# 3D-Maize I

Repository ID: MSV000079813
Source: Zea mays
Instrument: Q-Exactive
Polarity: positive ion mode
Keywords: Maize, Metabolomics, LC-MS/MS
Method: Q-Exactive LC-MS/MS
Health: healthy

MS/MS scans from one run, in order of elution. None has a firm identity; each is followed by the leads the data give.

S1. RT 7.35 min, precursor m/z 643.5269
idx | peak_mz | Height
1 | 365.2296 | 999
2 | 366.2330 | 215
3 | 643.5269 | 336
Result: Tentative formulas, best first: C36H71N2O7+ (score 0.13, explains 69%). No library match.

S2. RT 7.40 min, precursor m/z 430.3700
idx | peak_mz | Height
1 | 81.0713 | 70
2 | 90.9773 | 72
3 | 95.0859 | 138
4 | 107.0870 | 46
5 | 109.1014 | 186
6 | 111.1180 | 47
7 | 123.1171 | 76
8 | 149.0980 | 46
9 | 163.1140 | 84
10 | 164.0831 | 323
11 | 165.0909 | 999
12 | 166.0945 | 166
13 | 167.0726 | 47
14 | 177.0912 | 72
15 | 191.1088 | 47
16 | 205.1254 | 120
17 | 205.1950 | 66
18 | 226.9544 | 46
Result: Low-mass fragments fit 123.1171 C9H15+, 109.1014 C8H13+, 95.0859 C7H11+. Tentative formulas, best first: C28H48NO2+ (score 0.38, explains 52%). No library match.

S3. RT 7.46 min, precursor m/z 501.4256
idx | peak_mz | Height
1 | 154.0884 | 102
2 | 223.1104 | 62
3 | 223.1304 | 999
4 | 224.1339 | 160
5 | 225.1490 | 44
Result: Tentative formulas, best first: C28H57N2O5+ (score 0.31, explains 53%). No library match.

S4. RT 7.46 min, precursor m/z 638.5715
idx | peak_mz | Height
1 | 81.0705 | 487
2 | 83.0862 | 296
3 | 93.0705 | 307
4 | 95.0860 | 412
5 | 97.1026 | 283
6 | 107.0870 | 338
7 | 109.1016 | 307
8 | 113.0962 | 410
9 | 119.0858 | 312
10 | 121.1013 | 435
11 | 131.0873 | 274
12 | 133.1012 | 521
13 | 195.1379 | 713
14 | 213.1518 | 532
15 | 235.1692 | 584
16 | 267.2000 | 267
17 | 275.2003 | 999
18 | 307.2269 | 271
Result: Tentative formulas, best first: C39H76NO5+ (score 0.83, explains 87%). The first would be C39H72O5 as [M+NH4]+. Assuming C39H76NO5+: assigned ions: 307.2269 C19H31O3+, 275.2003 C18H27O2+, 235.1692 C15H23O2+, 195.1379 C12H19O2+, 133.1012 C10H13+, 121.1013 C9H13+, 119.0858 C9H11+, 113.0962 C7H13O+, 109.1016 C8H13+, 95.0860 C7H11+, 93.0705 C7H9+, 83.0862 C6H11+, 81.0705 C6H9+. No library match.

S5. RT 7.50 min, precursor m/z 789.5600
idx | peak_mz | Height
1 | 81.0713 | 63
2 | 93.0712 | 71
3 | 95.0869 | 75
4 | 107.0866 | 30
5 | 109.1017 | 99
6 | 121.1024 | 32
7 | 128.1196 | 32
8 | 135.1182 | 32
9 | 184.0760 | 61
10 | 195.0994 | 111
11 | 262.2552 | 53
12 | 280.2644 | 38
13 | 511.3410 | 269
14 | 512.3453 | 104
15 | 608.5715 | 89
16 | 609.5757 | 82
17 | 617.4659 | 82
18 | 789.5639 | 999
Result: Low-mass fragments fit 109.1017 C8H13+. No formula scored well. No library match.

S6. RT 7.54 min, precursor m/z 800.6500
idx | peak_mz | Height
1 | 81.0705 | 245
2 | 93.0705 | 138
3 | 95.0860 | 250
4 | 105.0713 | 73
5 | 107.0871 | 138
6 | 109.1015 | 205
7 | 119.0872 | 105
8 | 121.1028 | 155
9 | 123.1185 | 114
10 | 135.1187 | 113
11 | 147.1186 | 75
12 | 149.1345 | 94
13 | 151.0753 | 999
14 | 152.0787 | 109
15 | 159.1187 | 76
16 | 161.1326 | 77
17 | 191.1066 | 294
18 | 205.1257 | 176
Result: Low-mass fragments fit 161.1326 C12H17+, 109.1015 C8H13+, 95.0860 C7H11+, 93.0705 C7H9+, 81.0705 C6H9+. No formula scored well. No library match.

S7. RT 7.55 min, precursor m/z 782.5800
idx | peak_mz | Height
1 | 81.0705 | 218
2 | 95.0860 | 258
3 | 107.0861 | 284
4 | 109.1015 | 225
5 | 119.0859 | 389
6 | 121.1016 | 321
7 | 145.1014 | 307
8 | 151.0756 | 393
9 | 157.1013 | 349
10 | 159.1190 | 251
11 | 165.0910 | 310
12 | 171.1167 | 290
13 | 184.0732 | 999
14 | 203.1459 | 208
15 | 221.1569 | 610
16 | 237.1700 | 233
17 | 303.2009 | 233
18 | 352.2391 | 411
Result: Low-mass fragments fit 171.1167 C13H15+, 157.1013 C12H13+, 145.1014 C11H13+, 121.1016 C9H13+, 119.0859 C9H11+, 109.1015 C8H13+, 107.0861 C8H11+, 95.0860 C7H11+, 81.0705 C6H9+. No formula scored well. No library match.

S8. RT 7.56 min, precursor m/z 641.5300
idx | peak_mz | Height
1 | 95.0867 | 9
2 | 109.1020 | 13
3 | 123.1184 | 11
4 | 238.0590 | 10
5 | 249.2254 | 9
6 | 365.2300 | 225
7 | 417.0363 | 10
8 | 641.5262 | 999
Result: Best ion formula, uncertain: C43H70NaO2+. Another ion of the same compound would help confirm this.

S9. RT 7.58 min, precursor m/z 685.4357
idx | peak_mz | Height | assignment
1 | 82.1177 | 11 | 
2 | 83.0867 | 16 | C6H11+
3 | 178.9363 | 12 | 
4 | 270.3214 | 14 | 
5 | 319.3693 | 14 | 
6 | 355.2396 | 15 | 
7 | 367.1483 | 19 | 
8 | 370.1398 | 15 | 
9 | 388.2623 | 19 | 
10 | 423.2116 | 52 | 
11 | 424.2231 | 19 | 
12 | 479.9493 | 16 | 
13 | 573.3222 | 57 | 
14 | 574.3200 | 28 | C34H48NaO4P+•
15 | 575.9230 | 17 | 
16 | 629.3749 | 205 | C38H55NaO4P+
17 | 630.3886 | 85 | 
18 | 685.4363 | 999 | C42H63NaO4P+ (precursor)
Result: [M+Na]+ of C42H63O4P, probably Tris(2,4-di-tert-butylphenyl)phosphate, CC(C)(C)c1ccc(OP(=O)(Oc2ccc(C(C)(C)C)cc2C(C)(C)C)Oc2ccc(C(C)(C)C)cc2C(C)(C)C)c(C(C)(C)C)c1. Class: Organic phosphoric acids and derivatives. Another ion of the same compound would help confirm this.

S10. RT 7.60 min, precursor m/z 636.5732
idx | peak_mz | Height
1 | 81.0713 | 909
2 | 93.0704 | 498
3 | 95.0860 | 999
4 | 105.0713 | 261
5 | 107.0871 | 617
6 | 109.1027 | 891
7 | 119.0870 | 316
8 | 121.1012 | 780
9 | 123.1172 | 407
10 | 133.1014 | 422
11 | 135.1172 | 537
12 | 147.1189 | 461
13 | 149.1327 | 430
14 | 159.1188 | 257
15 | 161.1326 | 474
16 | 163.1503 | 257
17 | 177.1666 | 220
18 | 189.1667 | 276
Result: Low-mass fragments fit 161.1326 C12H17+, 149.1327 C11H17+, 135.1172 C10H15+, 133.1014 C10H13+, 123.1172 C9H15+, 121.1012 C9H13+, 95.0860 C7H11+, 93.0704 C7H9+. No formula scored well. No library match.

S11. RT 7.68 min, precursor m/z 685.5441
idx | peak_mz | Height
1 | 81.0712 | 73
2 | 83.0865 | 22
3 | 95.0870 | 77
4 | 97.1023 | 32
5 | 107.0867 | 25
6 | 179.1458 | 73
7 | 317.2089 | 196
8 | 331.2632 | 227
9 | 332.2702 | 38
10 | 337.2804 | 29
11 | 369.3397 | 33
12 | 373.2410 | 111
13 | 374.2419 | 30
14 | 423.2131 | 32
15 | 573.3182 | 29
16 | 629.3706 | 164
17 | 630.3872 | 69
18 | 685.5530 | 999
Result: Low-mass fragments fit 83.0865 C6H11+. No formula scored well. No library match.

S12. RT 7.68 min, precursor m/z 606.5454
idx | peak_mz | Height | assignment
1 | 79.0555 | 436 | 
2 | 81.0713 | 750 | 
3 | 83.0862 | 754 | C6H11+
4 | 93.0705 | 570 | C7H9+
5 | 95.0859 | 719 | C7H11+
6 | 97.1016 | 581 | C7H13+
7 | 105.0704 | 434 | C8H9+
8 | 107.0860 | 654 | C8H11+
9 | 109.1015 | 579 | C8H13+
10 | 111.1185 | 405 | 
11 | 119.0857 | 444 | C9H11+
12 | 121.1029 | 457 | 
13 | 133.1014 | 521 | C10H13+
14 | 135.1184 | 423 | 
15 | 147.1188 | 399 | 
16 | 173.1196 | 722 | C12H15N+•
17 | 275.2006 | 999 | C18H27O2+
18 | 573.4861 | 661 | 
Result: Best ion formula, uncertain: C38H72NO4+.

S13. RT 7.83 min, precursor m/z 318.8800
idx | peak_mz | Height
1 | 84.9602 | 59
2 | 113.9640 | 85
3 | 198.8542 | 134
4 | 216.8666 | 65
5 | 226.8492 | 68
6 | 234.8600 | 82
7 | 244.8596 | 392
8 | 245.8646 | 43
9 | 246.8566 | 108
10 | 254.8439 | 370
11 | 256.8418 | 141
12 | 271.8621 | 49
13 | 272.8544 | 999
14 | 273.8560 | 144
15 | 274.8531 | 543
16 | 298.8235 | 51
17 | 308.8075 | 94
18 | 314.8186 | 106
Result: Likely inorganic or metal-containing ion.

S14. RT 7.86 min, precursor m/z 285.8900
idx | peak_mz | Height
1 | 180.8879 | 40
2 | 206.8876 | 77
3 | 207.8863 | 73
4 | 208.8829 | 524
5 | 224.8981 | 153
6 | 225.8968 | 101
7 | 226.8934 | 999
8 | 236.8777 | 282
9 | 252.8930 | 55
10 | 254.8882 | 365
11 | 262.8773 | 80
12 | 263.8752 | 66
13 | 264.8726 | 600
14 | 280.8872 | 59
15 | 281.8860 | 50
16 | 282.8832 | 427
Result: Likely inorganic or metal-containing ion.
